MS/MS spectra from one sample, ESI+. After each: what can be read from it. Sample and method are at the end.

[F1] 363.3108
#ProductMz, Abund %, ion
85.1009, 12, C6H13+
89.0599, 96, 
107.0700, 12, C4H11O3+
113.1320, 10, C8H17+
133.0856, 60, 
177.1131, 22, 
195.1223, 77, C8H19O5+ (C12H24 lost)
196.1257, 8, 
257.2450, 8, 
363.3097, 100, C20H43O5+ precursor
Call: Tentatively 3,6,9,12-Tetraoxatetracosan-1-ol, CCCCCCCCCCCCOCCOCCOCCOCCO or a related isomer (C20H42O5, [M+H]+). Likely class: Organooxygen compounds. RT = 6.5 min.
Candidates for C20H42O5 [M+H]+, with the chance of each: 41% 3,6,9,12-Tetraoxatetracosan-1-ol, CCCCCCCCCCCCOCCOCCOCCOCCO; 59% none of these

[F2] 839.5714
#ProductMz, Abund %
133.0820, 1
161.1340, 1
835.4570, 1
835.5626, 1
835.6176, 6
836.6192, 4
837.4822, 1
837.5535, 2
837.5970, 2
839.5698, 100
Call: Tentative composition C41H84NaO15+. Another ion of the same compound would help confirm this. RT = 6.6 min

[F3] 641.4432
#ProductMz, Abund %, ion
137.1322, 26, C10H17+
155.1445, 19, 
407.3246, 18, 
435.3265, 36, 
453.3304, 18, 
595.4354, 27, C38H59O5+ (CH2O2 lost)
623.4305, 100, C39H59O6+ (H2O lost)
624.4326, 36, 
639.4077, 25, 
641.4418, 68, C39H61O7+ precursor
Call: Tentative composition C39H61O7+. A better scan would help confirm this. RT = 6.5 min

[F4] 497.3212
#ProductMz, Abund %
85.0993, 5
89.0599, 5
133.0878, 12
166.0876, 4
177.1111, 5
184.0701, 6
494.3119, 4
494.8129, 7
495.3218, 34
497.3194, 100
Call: Low-mass fragments fit 89.0599 C4H9O2+. RT = 6.5 min

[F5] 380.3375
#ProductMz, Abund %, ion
89.0602, 19, 
99.1158, 7, C7H15+
133.0870, 13, 
133.1081, 3, 
151.0998, 6, 
189.0096, 3, 
195.1210, 21, 
319.2801, 6, 
363.3077, 100, C20H43O5+ (NH3 lost)
364.3120, 14, 
Call: Tentatively 3,6,9,12-Tetraoxatetracosan-1-ol, CCCCCCCCCCCCOCCOCCOCCOCCO or a related isomer (C20H42O5, [M+NH4]+). Likely class: Organooxygen compounds. A better scan would help confirm this. RT = 6.5 min.
Candidates for C20H42O5 [M+NH4]+, with the chance of each: 58% 3,6,9,12-Tetraoxatetracosan-1-ol, CCCCCCCCCCCCOCCOCCOCCOCCO; 6% 2-[2-[2-[2-(10-methylundecoxy)ethoxy]ethoxy]ethoxy]ethanol, CC(C)CCCCCCCCCOCCOCCOCCOCCO; 3% 2-[2-[2-[2-(3-methylundecoxy)ethoxy]ethoxy]ethoxy]ethanol, CCCCCCCCC(C)CCOCCOCCOCCOCCO; 3% 2-[2-[2-[2-(9-methylundecoxy)ethoxy]ethoxy]ethoxy]ethanol, CCC(C)CCCCCCCCOCCOCCOCCOCCO; 30% none of these

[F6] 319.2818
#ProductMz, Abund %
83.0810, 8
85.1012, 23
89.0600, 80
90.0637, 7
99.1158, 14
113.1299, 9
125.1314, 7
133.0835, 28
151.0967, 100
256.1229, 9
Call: Low-mass fragments fit 99.1158 C7H15+, 89.0600 C4H9O2+, 85.1012 C6H13+. RT = 6.5 min

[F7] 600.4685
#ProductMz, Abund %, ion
89.0596, 17, C4H9O2+
133.0851, 19, C6H13O3+
177.1120, 9, C8H17O4+
257.2452, 4, 
301.2731, 4, C18H37O3+
415.2511, 4, C18H39O10+ (C12H27N lost)
539.4158, 7, C28H59O9+ (C2H7NO lost)
583.4415, 43, C30H63O10+ (NH3 lost)
584.4454, 13, 
600.4678, 100, C30H66NO10+ precursor
Call: Tentatively Polidocanol, CCCCCCCCCCCCOCCOCCOCCOCCOCCOCCOCCOCCOCCO or a related isomer (C30H62O10, [M+NH4]+). Likely class: Organooxygen compounds. RT = 6.4 min.
Candidates for C30H62O10 [M+NH4]+, with the chance of each: 55% Polidocanol, CCCCCCCCCCCCOCCOCCOCCOCCOCCOCCOCCOCCOCCO; 45% none of these

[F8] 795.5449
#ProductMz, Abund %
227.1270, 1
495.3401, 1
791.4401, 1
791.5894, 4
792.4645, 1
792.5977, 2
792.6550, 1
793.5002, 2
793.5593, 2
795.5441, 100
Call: Tentative composition C39H80NaO14+. Another ion of the same compound would help confirm this. RT = 6.6 min
